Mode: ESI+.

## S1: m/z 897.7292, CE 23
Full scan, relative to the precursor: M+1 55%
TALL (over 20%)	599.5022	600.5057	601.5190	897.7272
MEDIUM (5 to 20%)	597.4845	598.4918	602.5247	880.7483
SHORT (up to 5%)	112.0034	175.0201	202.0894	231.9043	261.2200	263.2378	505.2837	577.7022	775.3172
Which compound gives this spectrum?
Ion formula C55H102KO6+; adduct and structure open. Another ion of the same compound would help confirm this. It comes off at 12.3 min.

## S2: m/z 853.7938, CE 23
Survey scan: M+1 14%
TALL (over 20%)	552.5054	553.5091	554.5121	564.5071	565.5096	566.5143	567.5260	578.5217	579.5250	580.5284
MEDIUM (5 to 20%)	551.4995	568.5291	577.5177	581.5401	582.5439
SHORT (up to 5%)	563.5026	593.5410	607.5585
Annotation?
Tentative composition C52H105N2O6+. Another ion of the same compound would help confirm this. It comes off at 12.2 min.

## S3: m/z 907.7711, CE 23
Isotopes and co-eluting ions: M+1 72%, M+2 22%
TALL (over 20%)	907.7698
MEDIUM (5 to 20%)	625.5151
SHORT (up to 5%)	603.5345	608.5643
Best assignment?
Tentative composition C57H104NaO6+. It comes off at 12.4 min.
Peak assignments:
- 603.5345 C39H71O4+
- 625.5151 C39H70NaO4+
- 907.7698 C57H104NaO6+ precursor

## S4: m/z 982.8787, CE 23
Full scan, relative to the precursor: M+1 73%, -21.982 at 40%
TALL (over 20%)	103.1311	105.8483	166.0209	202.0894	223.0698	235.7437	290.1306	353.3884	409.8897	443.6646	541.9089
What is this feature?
Tentative composition C63H116NO6+. Some main peaks are unassigned, so the spectrum may be mixed. It comes off at 12.2 min.

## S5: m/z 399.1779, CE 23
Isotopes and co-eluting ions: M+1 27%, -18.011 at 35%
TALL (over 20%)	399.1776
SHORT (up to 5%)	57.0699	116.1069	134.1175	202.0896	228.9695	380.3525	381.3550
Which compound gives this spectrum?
Tentative composition C21H28NaO6+. Another ion of the same compound would help confirm this. It comes off at 12.2 min.

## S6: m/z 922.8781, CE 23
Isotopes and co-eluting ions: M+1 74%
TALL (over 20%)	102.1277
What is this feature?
Tentative composition C58H116NO6+. This scan alone may not settle the call. It comes off at 12.3 min.

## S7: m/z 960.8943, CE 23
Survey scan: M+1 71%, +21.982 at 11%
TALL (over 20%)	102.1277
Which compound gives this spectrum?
Tentative composition C61H118NO6+. It comes off at 12.2 min.

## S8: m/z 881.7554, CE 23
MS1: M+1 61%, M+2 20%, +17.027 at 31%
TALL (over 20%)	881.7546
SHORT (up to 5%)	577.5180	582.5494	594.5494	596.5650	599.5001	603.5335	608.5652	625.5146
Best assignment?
Tentative composition C55H102NaO6+. It comes off at 12.3 min.

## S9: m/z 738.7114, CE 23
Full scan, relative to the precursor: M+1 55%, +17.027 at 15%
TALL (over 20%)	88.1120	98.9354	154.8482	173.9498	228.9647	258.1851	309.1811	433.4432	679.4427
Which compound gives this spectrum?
Tentative composition C50H92NO2+. Some main peaks are unassigned, so the spectrum may be mixed. It comes off at 12.3 min.

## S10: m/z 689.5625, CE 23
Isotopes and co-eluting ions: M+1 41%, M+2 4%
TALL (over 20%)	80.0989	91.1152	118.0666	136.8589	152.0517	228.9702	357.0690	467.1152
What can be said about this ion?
Tentative composition C45H78KO2+. Another ion of the same compound would help confirm this. It comes off at 12.3 min.

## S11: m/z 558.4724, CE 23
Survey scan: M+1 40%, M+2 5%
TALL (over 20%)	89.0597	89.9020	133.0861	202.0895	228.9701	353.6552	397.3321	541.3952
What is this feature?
C32H64NO6+; most likely C32H60O6 as [M+NH4]+. No structure assigned. Some main peaks are unassigned, so the spectrum may be mixed. It comes off at 12.3 min.

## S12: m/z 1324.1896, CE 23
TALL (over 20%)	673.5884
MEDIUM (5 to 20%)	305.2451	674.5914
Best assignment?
Tentative composition C90H156NaO4+. Some main peaks are unassigned, so the spectrum may be mixed. It comes off at 12.3 min.

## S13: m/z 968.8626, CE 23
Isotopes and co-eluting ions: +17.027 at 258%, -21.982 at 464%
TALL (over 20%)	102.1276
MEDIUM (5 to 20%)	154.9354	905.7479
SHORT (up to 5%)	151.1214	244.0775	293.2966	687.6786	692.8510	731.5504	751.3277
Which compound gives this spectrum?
Tentative composition C62H114NO6+. It comes off at 12.4 min.
Peak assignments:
- 687.6786 C50H87+

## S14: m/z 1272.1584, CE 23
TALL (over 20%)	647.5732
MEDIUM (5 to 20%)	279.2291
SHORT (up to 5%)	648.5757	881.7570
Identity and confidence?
Tentative composition C86H152NaO4+. Some main peaks are unassigned, so the spectrum may be mixed. It comes off at 12.2 min.

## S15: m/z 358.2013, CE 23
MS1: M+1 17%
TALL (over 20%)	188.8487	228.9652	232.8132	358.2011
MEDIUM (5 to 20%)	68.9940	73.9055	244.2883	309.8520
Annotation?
Tentative composition C21H28NO4+. This scan alone may not settle the call. It comes off at 12.3 min.

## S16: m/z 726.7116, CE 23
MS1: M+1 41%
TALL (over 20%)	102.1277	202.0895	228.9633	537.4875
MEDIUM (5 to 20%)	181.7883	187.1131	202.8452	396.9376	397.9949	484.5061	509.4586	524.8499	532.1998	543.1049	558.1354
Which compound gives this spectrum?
Tentative composition C49H92NO2+. It comes off at 12.2 min.

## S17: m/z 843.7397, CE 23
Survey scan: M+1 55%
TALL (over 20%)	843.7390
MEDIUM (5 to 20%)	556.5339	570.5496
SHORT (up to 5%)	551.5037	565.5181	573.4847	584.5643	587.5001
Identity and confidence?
Ion formula C52H100NaO6+; adduct and structure open. It comes off at 12.3 min.

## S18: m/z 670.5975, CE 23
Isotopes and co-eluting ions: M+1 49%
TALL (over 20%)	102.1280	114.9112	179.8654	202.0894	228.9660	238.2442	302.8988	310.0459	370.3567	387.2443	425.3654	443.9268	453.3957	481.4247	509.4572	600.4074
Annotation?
Ion formula C40H80NO6+; adduct and structure open. Some main peaks are unassigned, so the spectrum may be mixed. It comes off at 12.3 min.

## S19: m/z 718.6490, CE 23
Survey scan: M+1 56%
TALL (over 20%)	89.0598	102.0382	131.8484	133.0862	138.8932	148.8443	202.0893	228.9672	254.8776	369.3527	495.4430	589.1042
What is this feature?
Tentative composition C49H84NO2+. Some main peaks are unassigned, so the spectrum may be mixed. It comes off at 12.2 min.

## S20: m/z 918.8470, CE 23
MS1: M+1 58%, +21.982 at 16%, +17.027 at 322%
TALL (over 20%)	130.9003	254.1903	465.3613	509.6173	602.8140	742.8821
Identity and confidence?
Tentative composition C58H112NO6+. It comes off at 12.3 min.

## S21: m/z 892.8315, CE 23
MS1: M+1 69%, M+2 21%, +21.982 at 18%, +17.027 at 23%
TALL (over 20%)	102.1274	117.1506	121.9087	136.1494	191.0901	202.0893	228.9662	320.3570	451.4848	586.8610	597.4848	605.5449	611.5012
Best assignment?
Tentative composition C56H110NO6+. Some main peaks are unassigned, so the spectrum may be mixed. It comes off at 12.2 min.

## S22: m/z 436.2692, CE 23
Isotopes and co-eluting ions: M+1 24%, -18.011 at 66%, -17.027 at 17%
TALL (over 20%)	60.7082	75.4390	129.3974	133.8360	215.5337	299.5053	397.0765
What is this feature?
Tentative composition C24H38NO6+. This scan alone may not settle the call. Some main peaks are unassigned, so the spectrum may be mixed. It comes off at 12.4 min.

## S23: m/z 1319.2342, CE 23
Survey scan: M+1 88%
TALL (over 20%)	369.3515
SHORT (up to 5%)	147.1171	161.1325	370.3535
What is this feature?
Tentatively the lipid CE 18:1 (C45H78O2, [2M+NH4]+). Another ion of the same compound would help confirm this. It comes off at 12.3 min.
Peak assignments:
- 369.3515 C27H45+

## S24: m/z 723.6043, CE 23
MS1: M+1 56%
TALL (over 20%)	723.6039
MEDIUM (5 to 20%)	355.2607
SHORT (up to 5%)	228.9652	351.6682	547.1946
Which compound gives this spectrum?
Tentatively the lipid CE 22:4 (C49H80O2, [M+Na]+). Another ion of the same compound would help confirm this. It comes off at 12.3 min.
Peak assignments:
- 355.2607 C22H36NaO2+
- 723.6039 C49H80NaO2+ precursor

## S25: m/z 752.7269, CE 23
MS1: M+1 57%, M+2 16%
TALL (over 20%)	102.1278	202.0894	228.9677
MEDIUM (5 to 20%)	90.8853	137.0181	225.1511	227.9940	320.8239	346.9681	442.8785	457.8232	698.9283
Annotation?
Tentative composition C51H94NO2+. Some main peaks are unassigned, so the spectrum may be mixed. It comes off at 12.3 min.

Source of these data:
Organism or sample type: Homo sapiens
Mass spectrometer: Thermo Orbitrap Exploris 240
Sample: time: 24 hours post infection; treatment: mock infection; strain: HFF-hTERT fibroblasts; material: cultured fibroblast cells; infection status: Uninfected
Study: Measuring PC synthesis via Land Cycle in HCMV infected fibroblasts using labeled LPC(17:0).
